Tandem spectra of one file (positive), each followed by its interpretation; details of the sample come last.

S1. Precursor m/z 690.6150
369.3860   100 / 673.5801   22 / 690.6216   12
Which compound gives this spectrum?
Ion formula probably C47H80NO2+. A better scan would help confirm this. Some main peaks are unassigned, so the spectrum may be mixed. Elutes at 1696 s.

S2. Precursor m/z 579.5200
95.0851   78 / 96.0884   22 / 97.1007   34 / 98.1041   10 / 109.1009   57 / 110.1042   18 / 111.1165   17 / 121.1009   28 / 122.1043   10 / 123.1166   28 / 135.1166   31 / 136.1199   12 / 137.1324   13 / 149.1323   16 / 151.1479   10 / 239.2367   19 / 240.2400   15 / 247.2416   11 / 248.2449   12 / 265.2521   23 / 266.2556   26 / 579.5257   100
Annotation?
By mass alone: 151.1479 C11H19+, 149.1323 C11H17+, 137.1324 C10H17+, 135.1166 C10H15+, 123.1166 C9H15+, 121.1009 C9H13+, 111.1165 C8H15+, 109.1009 C8H13+, 97.1007 C7H13+, 95.0851 C7H11+. Formula: undetermined. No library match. Elutes at 1696 s.

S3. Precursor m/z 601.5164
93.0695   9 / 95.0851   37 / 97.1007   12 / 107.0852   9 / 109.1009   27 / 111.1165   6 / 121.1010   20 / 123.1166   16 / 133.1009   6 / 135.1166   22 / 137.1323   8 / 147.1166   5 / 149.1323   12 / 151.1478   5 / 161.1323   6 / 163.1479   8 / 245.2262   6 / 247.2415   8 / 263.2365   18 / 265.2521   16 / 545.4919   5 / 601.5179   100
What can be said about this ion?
Ion C39H69O4+, likely [M+H-H2O]+ of C39H70O5; structure open. Elutes at 1666 s.
Peak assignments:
- 93.0695 = C7H9+
- 95.0851 = C7H11+
- 97.1007 = C7H13+
- 107.0852 = C8H11+
- 109.1009 = C8H13+
- 111.1165 = C8H15+
- 121.1010 = C9H13+
- 123.1166 = C9H15+
- 133.1009 = C10H13+
- 135.1166 = C10H15+
- 137.1323 = C10H17+
- 147.1166 = C11H15+
- 149.1323 = C11H17+
- 151.1478 = C11H19+
- 161.1323 = C12H17+
- 163.1479 = C12H19+
- 245.2262 = C18H29+
- 247.2415 = C18H31+
- 263.2365 = C18H31O+
- 265.2521 = C18H33O+
- 545.4919 = C36H65O3+ (C3H4O lost)
- 601.5179 = C39H69O4+ (precursor)

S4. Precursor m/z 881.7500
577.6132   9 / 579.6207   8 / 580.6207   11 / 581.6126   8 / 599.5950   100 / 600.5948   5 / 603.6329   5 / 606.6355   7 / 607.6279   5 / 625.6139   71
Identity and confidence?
Ion C55H102NaO6+, likely [M+Na]+ of C55H102O6; structure open. Likely class: Glycerolipids. A better scan would help confirm this. Elutes at 1694 s.
Peak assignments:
- 599.5950 = C38H79O4+
- 625.6139 = C40H81O4+

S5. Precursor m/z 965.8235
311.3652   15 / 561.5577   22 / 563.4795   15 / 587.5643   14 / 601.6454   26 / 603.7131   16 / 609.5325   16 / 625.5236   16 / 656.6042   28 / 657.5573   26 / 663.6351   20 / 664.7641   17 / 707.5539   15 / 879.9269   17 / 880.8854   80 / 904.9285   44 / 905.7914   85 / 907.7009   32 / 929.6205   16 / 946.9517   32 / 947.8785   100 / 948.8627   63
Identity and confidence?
Ion formula C61H109N2O6+; adduct and structure open. Another ion of the same compound would help confirm this. Elutes at 1659 s.

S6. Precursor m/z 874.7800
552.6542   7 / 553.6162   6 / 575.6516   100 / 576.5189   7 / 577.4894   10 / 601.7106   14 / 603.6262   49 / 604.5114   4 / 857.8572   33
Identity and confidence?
Ion formula probably C55H104NO6+. A better scan would help confirm this. Elutes at 1659 s.

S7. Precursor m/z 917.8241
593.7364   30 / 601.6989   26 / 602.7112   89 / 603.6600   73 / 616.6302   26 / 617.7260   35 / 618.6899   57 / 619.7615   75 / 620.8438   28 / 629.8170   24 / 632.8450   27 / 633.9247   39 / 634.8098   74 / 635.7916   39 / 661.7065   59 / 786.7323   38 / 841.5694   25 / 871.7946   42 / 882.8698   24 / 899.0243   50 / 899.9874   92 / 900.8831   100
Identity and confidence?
Ion formula probably C57H109N2O6+. A better scan would help confirm this. Elutes at 1694 s.

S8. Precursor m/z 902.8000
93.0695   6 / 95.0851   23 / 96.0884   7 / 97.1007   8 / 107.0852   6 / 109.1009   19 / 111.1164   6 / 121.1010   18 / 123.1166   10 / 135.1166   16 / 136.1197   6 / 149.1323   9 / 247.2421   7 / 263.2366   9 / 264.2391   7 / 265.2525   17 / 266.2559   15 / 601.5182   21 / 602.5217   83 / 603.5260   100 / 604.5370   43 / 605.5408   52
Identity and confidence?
By mass alone: 149.1323 C11H17+, 135.1166 C10H15+, 123.1166 C9H15+, 121.1010 C9H13+, 111.1164 C8H15+, 109.1009 C8H13+, 107.0852 C8H11+, 97.1007 C7H13+, 95.0851 C7H11+, 93.0695 C7H9+. Formula: undetermined. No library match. Elutes at 1666 s.

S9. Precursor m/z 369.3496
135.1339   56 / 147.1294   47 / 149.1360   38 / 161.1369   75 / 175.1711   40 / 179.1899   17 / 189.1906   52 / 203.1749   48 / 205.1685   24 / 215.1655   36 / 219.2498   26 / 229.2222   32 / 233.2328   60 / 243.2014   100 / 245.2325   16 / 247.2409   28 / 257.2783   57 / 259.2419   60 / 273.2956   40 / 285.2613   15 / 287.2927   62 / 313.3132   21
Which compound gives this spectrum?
Ion formula probably C27H45+. A better scan would help confirm this. Some main peaks are unassigned, so the spectrum may be mixed. Elutes at 1694 s.

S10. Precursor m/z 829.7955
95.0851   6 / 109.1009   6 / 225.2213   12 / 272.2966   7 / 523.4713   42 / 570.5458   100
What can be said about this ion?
By mass alone: 109.1009 C8H13+, 95.0851 C7H11+. Formula: undetermined. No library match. Elutes at 1660 s.

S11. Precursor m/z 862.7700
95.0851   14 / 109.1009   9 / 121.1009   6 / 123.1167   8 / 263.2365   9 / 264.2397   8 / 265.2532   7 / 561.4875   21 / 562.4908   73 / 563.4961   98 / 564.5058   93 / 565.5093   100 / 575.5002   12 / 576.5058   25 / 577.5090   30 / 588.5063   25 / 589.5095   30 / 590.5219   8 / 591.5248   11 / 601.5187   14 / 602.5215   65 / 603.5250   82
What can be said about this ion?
Ion formula probably C54H102NO6+. What was isolated is the M+2 isotope of that ion. Elutes at 1652 s.

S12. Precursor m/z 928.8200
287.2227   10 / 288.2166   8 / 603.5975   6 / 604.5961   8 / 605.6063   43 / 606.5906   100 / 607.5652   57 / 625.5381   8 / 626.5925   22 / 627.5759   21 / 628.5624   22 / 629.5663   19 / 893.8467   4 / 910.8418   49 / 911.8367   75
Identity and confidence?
Ion formula C59H108NO6+; adduct and structure open. What was isolated is the M+2 isotope of that ion. Elutes at 1690 s.

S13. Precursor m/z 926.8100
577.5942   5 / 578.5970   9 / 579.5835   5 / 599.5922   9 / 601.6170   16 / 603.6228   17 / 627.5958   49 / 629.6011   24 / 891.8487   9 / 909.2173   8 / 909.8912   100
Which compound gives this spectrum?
Ion formula probably C59H108NO6+. A better scan would help confirm this. Elutes at 1671 s.

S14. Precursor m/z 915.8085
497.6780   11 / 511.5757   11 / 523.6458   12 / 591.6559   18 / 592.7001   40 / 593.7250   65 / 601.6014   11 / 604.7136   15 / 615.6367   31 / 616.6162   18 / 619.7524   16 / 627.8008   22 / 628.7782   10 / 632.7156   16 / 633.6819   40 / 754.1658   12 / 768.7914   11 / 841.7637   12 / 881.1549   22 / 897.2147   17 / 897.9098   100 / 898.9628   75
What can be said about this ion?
Ion formula probably C57H107N2O6+. Another ion of the same compound would help confirm this. Elutes at 1667 s.

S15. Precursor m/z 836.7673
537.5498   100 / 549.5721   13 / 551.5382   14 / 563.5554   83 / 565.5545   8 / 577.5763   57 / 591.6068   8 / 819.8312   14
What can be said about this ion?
Ion formula C52H102NO6+; adduct and structure open. A better scan would help confirm this. Elutes at 1681 s.

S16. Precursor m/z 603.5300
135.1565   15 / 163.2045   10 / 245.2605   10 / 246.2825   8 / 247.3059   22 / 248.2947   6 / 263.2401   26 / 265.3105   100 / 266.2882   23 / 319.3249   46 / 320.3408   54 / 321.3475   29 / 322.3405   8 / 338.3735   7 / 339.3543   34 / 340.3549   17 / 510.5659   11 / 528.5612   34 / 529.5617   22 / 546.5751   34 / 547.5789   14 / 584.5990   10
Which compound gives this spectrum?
Ion formula probably C39H71O4+. A better scan would help confirm this. Elutes at 1668 s.

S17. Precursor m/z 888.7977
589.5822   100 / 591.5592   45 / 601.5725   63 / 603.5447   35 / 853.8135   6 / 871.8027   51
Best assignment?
Ion formula probably C56H106NO6+. Elutes at 1677 s.

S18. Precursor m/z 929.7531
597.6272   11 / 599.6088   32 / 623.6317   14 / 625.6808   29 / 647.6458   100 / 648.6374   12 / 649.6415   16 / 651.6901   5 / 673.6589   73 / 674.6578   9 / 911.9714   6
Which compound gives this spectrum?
Ion C59H102NaO6+, likely [M+Na]+ of C59H102O6; structure open. A better scan would help confirm this. Elutes at 1656 s.
Peak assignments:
- 623.6317 = C41H83O3+

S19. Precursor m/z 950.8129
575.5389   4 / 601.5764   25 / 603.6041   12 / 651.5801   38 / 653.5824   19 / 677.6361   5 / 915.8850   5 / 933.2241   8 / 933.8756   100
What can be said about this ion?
Ion formula probably C61H108NO6+. A better scan would help confirm this. Some main peaks are unassigned, so the spectrum may be mixed. Elutes at 1654 s.

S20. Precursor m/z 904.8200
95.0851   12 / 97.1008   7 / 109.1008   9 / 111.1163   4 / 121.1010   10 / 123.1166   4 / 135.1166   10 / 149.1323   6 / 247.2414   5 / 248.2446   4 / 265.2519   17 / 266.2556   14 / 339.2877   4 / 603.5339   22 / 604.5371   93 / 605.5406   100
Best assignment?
Ion formula probably C57H108NO6+. What was isolated is the M+2 isotope of that ion. Elutes at 1694 s.

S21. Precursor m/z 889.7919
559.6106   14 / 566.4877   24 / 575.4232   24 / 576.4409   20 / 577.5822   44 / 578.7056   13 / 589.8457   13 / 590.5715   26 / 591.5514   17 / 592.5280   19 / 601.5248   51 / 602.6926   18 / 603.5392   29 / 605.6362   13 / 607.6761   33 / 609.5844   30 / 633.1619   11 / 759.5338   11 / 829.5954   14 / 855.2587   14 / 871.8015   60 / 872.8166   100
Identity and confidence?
Ion formula probably C55H105N2O6+. Another ion of the same compound would help confirm this. Elutes at 1669 s.

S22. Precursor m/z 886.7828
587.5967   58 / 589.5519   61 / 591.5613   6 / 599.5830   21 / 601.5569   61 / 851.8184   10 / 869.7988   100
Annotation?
Ion formula probably C56H104NO6+. Elutes at 1651 s.
Peak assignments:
- 589.5519 = C39H73O3+
- 601.5569 = C40H73O3+

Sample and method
Species: Homo sapiens
MS platform: LTQ Velos ETD
Study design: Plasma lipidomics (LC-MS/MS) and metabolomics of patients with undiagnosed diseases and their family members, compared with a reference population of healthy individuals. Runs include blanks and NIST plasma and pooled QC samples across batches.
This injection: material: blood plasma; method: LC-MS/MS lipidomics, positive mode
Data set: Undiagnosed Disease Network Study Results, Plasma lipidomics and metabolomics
